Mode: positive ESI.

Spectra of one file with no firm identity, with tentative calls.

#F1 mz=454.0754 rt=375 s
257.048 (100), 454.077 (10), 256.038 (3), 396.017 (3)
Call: Ion formula C21H19F3NO3S2+; adduct and structure open.

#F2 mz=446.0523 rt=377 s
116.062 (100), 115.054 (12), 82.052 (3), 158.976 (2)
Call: Likely O=S(=O)(NCCNCC=Cc1ccc(Br)cc1)c1cccc2cnccc12 (C20H20BrN3O2S, [M+H]+). Confidence 0.90.
Chance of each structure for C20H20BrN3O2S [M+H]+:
- O=S(=O)(NCCNCC=Cc1ccc(Br)cc1)c1cccc2cnccc12 90%
- other 10%
Assigned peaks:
- m/z 116.062 C9H8+•
- m/z 115.054 C9H7+

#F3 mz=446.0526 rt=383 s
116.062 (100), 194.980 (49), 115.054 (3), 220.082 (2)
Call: Likely O=S(=O)(NCCNCC=Cc1ccc(Br)cc1)c1cccc2cnccc12 (C20H20BrN3O2S, [M+H]+). Confidence 0.83.
Chance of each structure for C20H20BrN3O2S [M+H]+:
- O=S(=O)(NCCNCC=Cc1ccc(Br)cc1)c1cccc2cnccc12 83%
- O=S(=O)(NCCNCC=Cc1ccc(Br)cc1)c1cccc2cccnc12 6%
- other 11%
Assigned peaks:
- m/z 194.980 C9H8Br+ (piece *CC=Cc1ccc(Br)cc1)
- m/z 116.062 C9H8+•

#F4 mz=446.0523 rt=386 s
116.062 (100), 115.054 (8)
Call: Likely O=S(=O)(NCCNCC=Cc1ccc(Br)cc1)c1cccc2cnccc12 (C20H20BrN3O2S, [M+H]+). Confidence 0.83.
Chance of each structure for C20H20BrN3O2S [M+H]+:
- O=S(=O)(NCCNCC=Cc1ccc(Br)cc1)c1cccc2cnccc12 83%
- other 17%
Assigned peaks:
- m/z 116.062 C9H8+•
- m/z 115.054 C9H7+

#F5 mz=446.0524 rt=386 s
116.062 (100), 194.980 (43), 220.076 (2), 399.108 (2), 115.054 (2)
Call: Likely O=S(=O)(NCCNCC=Cc1ccc(Br)cc1)c1cccc2cnccc12 (C20H20BrN3O2S, [M+H]+). Confidence 0.83.
Chance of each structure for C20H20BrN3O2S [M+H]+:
- O=S(=O)(NCCNCC=Cc1ccc(Br)cc1)c1cccc2cnccc12 83%
- O=S(=O)(NCCNCC=Cc1ccc(Br)cc1)c1cccc2cccnc12 6%
- other 11%
Assigned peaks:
- m/z 194.980 C9H8Br+ (piece *CC=Cc1ccc(Br)cc1)
- m/z 116.062 C9H8+•

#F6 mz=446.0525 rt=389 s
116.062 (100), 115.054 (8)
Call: Likely O=S(=O)(NCCNCC=Cc1ccc(Br)cc1)c1cccc2cnccc12 (C20H20BrN3O2S, [M+H]+). Confidence 0.83.
Chance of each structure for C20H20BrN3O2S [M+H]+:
- O=S(=O)(NCCNCC=Cc1ccc(Br)cc1)c1cccc2cnccc12 83%
- other 17%
Assigned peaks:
- m/z 116.062 C9H8+•
- m/z 115.054 C9H7+

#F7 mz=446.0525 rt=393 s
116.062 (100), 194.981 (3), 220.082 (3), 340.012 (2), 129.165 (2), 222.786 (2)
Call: Likely O=S(=O)(NCCNCC=Cc1ccc(Br)cc1)c1cccc2cnccc12 (C20H20BrN3O2S, [M+H]+). Confidence 0.82.
Chance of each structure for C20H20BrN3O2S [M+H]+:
- O=S(=O)(NCCNCC=Cc1ccc(Br)cc1)c1cccc2cnccc12 82%
- O=S(=O)(NCCNCC=Cc1ccc(Br)cc1)c1cccc2cccnc12 6%
- other 12%
Assigned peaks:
- m/z 116.062 C9H8+•

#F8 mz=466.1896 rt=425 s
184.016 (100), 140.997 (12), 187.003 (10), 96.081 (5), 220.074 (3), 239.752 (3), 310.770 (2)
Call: Likely Cisapride, COc1cc(N)c(Cl)cc1C(=O)NC1CCN(CCCOc2ccc(F)cc2)CC1OC (C23H29ClFN3O4, [M+H]+). Confidence 0.81.
Chance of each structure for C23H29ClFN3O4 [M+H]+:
- Cisapride, COc1cc(N)c(Cl)cc1C(=O)NC1CCN(CCCOc2ccc(F)cc2)CC1OC 81%
- other 19%
Assigned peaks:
- m/z 96.081 C6H10N+
